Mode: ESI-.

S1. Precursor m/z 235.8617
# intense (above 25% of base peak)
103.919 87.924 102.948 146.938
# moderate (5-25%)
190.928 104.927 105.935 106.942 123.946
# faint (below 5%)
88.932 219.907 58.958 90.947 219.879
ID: Reads as inorganic or metal-containing ion. Confidence 0.80. The spectrum may be mixed. RT = 4.6 min Collision energy 40.

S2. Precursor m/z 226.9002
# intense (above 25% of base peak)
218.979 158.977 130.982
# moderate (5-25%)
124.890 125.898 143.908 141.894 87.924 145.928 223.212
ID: Reads as inorganic or metal-containing ion. Confidence 0.80. The spectrum may be mixed. RT = 4.6 min Collision energy 40.

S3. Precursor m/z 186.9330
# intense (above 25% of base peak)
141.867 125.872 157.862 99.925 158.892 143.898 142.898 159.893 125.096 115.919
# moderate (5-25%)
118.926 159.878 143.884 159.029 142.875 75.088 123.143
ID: Reads as inorganic or metal-containing ion. Confidence 0.80. The spectrum may be mixed. RT = 4.4 min Collision energy 40.

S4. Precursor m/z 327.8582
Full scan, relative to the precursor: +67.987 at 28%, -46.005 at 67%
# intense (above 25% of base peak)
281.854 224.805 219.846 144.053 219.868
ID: Reads as inorganic or metal-containing ion. Confidence 0.65. RT = 4.5 min Collision energy 40.

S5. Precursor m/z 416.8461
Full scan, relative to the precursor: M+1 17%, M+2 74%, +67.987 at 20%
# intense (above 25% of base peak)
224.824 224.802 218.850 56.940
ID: Reads as inorganic or metal-containing ion. Confidence 0.65. RT = 4.4 min Collision energy 40.

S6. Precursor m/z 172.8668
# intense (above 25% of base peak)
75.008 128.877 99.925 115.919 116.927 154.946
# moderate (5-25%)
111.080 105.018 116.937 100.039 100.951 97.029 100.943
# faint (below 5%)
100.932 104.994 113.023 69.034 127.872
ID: Reads as inorganic or metal-containing ion. Confidence 0.80. The spectrum may be mixed. RT = 4.3 min Collision energy 40.

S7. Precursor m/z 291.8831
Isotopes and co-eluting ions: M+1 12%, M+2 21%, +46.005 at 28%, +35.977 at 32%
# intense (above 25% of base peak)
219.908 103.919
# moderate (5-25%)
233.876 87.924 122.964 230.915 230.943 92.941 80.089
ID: Reads as inorganic or metal-containing ion. Confidence 0.65. RT = 4.6 min Collision energy 40.

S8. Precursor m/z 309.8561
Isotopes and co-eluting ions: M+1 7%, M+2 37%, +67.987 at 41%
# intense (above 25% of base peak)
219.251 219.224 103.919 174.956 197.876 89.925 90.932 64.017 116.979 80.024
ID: Reads as inorganic or metal-containing ion. This scan alone may not settle the call. Confidence 0.78. RT = 4.4 min Collision energy 40.

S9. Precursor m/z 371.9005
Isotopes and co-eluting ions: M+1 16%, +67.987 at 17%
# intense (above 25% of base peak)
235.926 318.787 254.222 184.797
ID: Reads as inorganic or metal-containing ion. Confidence 0.65. RT = 4.6 min Collision energy 40.

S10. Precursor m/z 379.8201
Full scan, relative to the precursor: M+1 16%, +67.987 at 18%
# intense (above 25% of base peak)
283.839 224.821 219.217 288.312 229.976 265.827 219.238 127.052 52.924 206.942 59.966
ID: Reads as inorganic or metal-containing ion. Confidence 0.65. RT = 4.5 min Collision energy 40.

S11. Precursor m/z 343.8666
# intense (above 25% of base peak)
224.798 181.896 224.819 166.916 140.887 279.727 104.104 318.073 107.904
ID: Reads as inorganic or metal-containing ion. Confidence 0.65. The spectrum may be mixed. RT = 4.6 min Collision energy 40.

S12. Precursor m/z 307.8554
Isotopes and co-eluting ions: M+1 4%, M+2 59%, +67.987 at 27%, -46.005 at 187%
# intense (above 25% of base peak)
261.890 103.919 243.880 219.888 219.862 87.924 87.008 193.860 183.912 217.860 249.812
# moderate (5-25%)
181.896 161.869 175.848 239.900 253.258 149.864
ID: Reads as inorganic or metal-containing ion. Confidence 0.80. RT = 4.5 min Collision energy 40.

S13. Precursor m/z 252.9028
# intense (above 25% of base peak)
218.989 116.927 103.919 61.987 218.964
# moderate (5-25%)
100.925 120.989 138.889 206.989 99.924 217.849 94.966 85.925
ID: Reads as inorganic or metal-containing ion. Confidence 0.80. The spectrum may be mixed. RT = 4.4 min Collision energy 40.

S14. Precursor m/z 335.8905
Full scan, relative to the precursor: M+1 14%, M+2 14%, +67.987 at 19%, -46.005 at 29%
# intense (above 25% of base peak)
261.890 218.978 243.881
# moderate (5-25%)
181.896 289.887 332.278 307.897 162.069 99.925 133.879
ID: Reads as inorganic or metal-containing ion. Confidence 0.65. RT = 4.6 min Collision energy 40.

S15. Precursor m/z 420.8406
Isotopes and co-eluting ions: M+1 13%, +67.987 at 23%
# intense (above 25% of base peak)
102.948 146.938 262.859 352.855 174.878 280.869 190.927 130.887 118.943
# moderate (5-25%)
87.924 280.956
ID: Reads as inorganic or metal-containing ion. Confidence 0.80. RT = 4.6 min Collision energy 40.

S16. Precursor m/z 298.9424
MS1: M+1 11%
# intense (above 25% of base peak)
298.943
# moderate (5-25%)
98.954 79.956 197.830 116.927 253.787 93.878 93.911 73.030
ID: Reads as inorganic or metal-containing ion. Confidence 0.65. RT = 4.3 min Collision energy 40.

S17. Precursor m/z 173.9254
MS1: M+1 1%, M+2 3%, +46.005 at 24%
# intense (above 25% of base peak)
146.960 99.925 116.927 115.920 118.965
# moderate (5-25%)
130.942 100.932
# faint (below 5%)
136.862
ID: Reads as inorganic or metal-containing ion. Confidence 0.80. RT = 4.4 min Collision energy 40.

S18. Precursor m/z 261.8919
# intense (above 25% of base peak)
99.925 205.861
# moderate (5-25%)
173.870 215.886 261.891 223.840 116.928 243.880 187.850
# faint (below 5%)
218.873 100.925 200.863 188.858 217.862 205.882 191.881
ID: Reads as inorganic or metal-containing ion. Confidence 0.80. The spectrum may be mixed. RT = 4.5 min Collision energy 40.

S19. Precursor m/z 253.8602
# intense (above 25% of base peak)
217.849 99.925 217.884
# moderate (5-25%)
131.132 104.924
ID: Reads as inorganic or metal-containing ion. Confidence 0.65. The spectrum may be mixed. RT = 4.6 min Collision energy 40.

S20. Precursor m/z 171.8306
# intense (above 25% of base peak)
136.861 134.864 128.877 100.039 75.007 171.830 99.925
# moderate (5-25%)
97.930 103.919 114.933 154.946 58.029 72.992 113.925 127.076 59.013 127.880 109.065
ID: Reads as inorganic or metal-containing ion. Confidence 0.80. The spectrum may be mixed. RT = 4.5 min Collision energy 40.

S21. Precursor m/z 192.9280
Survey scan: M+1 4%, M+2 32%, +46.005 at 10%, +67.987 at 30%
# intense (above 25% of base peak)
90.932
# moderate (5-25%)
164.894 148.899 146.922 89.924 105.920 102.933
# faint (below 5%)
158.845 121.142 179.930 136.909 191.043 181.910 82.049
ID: Reads as inorganic or metal-containing ion. Confidence 0.80. RT = 4.5 min Collision energy 40.

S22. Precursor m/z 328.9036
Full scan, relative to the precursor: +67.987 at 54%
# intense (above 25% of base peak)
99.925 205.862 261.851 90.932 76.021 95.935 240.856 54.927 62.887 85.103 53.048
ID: Reads as inorganic or metal-containing ion. Confidence 0.65. RT = 4.5 min Collision energy 40.

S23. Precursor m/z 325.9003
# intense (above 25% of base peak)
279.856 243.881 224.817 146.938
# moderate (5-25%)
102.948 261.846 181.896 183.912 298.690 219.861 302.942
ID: Reads as inorganic or metal-containing ion. Confidence 0.80. The spectrum may be mixed. RT = 4.6 min Collision energy 40.

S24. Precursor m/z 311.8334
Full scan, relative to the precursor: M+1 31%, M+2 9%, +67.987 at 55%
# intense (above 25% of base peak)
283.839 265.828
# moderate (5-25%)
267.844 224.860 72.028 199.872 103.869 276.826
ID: Reads as inorganic or metal-containing ion. Confidence 0.80. RT = 4.6 min Collision energy 40.

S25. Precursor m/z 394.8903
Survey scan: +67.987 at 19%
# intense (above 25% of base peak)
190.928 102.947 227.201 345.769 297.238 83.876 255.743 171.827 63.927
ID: Reads as inorganic or metal-containing ion. Confidence 0.65. RT = 4.6 min Collision energy 40.

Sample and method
Source: Edwardsiella tarda
Instrument: Agilent 6470A
Treatment: exogenous L-arginine
Material: Bacterial cells
Time: 5 h
Medium: M9 minimal medium
Strain: ATCC 15947
Sample: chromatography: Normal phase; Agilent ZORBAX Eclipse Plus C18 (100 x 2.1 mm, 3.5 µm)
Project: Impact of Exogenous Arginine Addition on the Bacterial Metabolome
